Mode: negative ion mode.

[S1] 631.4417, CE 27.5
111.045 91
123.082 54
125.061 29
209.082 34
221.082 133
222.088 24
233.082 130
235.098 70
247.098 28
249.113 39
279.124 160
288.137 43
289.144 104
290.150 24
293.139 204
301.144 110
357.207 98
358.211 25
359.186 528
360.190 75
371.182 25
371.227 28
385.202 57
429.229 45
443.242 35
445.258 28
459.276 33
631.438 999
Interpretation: Low-mass fragments fit 125.061 C7H9O2-, 123.082 C8H11O-, 111.045 C6H7O2-.

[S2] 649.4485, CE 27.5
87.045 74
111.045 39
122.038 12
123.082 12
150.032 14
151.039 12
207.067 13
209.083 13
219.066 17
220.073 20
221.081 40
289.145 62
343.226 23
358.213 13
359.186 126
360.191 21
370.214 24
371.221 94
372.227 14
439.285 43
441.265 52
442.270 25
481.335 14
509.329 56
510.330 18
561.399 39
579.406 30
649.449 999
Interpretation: Low-mass fragments fit 123.082 C8H11O-, 111.045 C6H7O2-, 87.045 C4H7O2-.

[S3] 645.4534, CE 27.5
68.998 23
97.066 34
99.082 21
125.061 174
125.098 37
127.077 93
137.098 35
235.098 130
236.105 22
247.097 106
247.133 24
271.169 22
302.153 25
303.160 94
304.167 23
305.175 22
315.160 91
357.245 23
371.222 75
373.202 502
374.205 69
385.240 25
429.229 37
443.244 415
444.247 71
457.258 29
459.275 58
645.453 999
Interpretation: Low-mass fragments fit 137.098 C9H13O-, 127.077 C7H11O2-, 125.098 C8H13O-, 125.061 C7H9O2-, 97.066 C6H9O-.

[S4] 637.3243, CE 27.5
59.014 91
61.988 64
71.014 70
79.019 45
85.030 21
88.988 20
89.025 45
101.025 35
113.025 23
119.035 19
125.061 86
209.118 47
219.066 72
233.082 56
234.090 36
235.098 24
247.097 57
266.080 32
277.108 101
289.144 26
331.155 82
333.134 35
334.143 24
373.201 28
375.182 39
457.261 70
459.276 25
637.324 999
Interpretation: Losses from the precursor: C6H12O6 to 457.261. Low-mass fragments fit 125.061 C7H9O2-, 119.035 C4H7O4-, 113.025 C5H5O3-, 101.025 C4H5O3-, 89.025 C3H5O3-, 85.030 C4H5O2-, 79.019 C5H3O-, 71.014 C3H3O2-, 59.014 C2H3O2-. Candidate ion formulas, none certain: C33H49O12- (score 0.29, explains 95%).

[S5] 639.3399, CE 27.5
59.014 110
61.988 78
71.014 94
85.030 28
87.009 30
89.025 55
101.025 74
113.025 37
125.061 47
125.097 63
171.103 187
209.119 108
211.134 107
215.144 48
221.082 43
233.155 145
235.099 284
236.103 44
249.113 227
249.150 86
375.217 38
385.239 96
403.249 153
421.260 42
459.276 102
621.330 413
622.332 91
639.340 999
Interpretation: Best ion formula, uncertain: C33H51O12-. Estimated probability 0.63.
Peak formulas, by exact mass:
639.340 C33H51O12- precursor
621.330 C33H49O11- (loss of H2O)
459.276 C27H39O6-
421.260 C24H37O6-
403.249 C24H35O5-
385.239 C24H33O4-
375.217 C22H31O5-
249.150 C15H21O3-
249.113 C14H17O4-
235.099 C13H15O4-
233.155 C15H21O2-
221.082 C12H13O4-
215.144 C15H19O-
211.134 C12H19O3-
209.119 C12H17O3-
171.103 C9H15O3-
125.097 C8H13O-
125.061 C7H9O2-
113.025 C5H5O3-
101.025 C4H5O3-
89.025 C3H5O3-
87.009 C3H3O3-
85.030 C4H5O2-
71.014 C3H3O2-
59.014 C2H3O2-

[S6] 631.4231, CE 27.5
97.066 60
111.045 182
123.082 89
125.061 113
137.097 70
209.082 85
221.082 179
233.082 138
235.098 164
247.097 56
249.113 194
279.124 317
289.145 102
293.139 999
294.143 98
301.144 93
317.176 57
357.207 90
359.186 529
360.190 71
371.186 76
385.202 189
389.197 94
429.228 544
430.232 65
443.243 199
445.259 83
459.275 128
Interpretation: Low-mass fragments fit 137.097 C9H13O-, 125.061 C7H9O2-, 123.082 C8H11O-, 111.045 C6H7O2-, 97.066 C6H9O-. Candidate ion formulas, none certain: C37H59O8- (score 0.45, explains 100%).

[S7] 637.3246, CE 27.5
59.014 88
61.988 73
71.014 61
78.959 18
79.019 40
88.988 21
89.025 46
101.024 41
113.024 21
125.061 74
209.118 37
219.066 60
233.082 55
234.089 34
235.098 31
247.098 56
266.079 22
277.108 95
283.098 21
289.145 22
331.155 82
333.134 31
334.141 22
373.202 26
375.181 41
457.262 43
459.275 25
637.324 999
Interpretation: Losses from the precursor: C6H12O6 to 457.262. Low-mass fragments fit 125.061 C7H9O2-, 113.024 C5H5O3-, 101.024 C4H5O3-, 89.025 C3H5O3-, 79.019 C5H3O-, 71.014 C3H3O2-, 59.014 C2H3O2-. Candidate ion formulas, none certain: C33H49O12- (score 0.21, explains 94%).

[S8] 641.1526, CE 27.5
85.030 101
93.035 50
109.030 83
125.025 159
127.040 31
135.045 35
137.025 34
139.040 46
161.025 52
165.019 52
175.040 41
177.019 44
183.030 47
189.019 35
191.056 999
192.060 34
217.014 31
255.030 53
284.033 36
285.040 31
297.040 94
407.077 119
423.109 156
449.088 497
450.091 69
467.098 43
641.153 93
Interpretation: Low-mass fragments fit 125.025 C6H5O3-, 109.030 C6H5O2-, 85.030 C4H5O2-. Candidate ion formulas, none certain: C31H29O15- (score 0.42, explains 96%).

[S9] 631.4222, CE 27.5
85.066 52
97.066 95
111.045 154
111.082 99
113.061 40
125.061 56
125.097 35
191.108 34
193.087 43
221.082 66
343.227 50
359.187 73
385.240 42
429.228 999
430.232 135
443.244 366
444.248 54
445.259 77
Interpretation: Best ion formula, uncertain: C37H59O8-. Estimated probability 0.59.
Peak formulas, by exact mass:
445.259 C26H37O6-
443.244 C26H35O6-
429.228 C25H33O6-
385.240 C24H33O4-
359.187 C21H27O5-
343.227 C22H31O3-
221.082 C12H13O4-
193.087 C11H13O3-
125.061 C7H9O2-
113.061 C6H9O2-
111.082 C7H11O-
111.045 C6H7O2-
97.066 C6H9O-
85.066 C5H9O-

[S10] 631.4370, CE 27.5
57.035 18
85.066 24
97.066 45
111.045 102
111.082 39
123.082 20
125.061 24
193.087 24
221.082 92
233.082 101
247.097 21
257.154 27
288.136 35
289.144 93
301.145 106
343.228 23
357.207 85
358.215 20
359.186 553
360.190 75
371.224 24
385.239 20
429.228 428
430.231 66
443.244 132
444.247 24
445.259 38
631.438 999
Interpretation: Low-mass fragments fit 111.082 C7H11O-, 111.045 C6H7O2-, 97.066 C6H9O-.

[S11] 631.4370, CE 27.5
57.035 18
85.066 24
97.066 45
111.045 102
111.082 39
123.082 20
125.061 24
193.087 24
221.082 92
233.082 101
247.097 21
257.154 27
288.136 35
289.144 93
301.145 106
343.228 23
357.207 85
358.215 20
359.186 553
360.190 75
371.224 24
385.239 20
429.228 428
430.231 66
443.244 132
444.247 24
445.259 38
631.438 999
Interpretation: Low-mass fragments fit 111.082 C7H11O-, 111.045 C6H7O2-, 97.066 C6H9O-.

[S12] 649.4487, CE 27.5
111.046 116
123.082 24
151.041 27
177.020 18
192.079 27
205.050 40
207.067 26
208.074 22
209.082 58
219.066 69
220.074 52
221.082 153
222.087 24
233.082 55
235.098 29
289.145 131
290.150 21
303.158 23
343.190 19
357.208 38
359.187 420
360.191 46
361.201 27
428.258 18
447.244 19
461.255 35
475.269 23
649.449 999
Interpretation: Low-mass fragments fit 123.082 C8H11O-, 111.046 C6H7O2-.

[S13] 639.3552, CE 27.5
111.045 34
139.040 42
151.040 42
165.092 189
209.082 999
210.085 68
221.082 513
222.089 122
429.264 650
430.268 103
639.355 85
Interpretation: Candidate ion formulas, none certain: C38H47N4O5- (score 0.09, explains 96%).

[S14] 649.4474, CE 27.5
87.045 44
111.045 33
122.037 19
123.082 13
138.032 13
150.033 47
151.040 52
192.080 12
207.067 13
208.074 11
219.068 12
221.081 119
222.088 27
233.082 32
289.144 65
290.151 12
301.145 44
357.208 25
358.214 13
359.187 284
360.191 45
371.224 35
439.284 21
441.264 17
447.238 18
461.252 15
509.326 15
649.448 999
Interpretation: Low-mass fragments fit 111.045 C6H7O2-, 87.045 C4H7O2-.

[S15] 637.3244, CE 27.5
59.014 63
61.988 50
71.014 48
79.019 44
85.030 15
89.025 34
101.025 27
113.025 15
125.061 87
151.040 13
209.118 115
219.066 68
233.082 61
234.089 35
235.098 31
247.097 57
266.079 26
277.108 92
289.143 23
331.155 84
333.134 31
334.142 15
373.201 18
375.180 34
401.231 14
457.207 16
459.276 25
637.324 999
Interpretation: Low-mass fragments fit 125.061 C7H9O2-, 113.025 C5H5O3-, 101.025 C4H5O3-, 89.025 C3H5O3-, 85.030 C4H5O2-, 79.019 C5H3O-, 71.014 C3H3O2-, 59.014 C2H3O2-. Candidate ion formulas, none certain: C34H45N4O8- (score 0.17, explains 100%).

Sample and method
Study organism: Hypericum longistylum
Acquired on: Q Exactive
Project: Reference metabolome of Hypericum longistylum, several tissues, redundant spectra removed
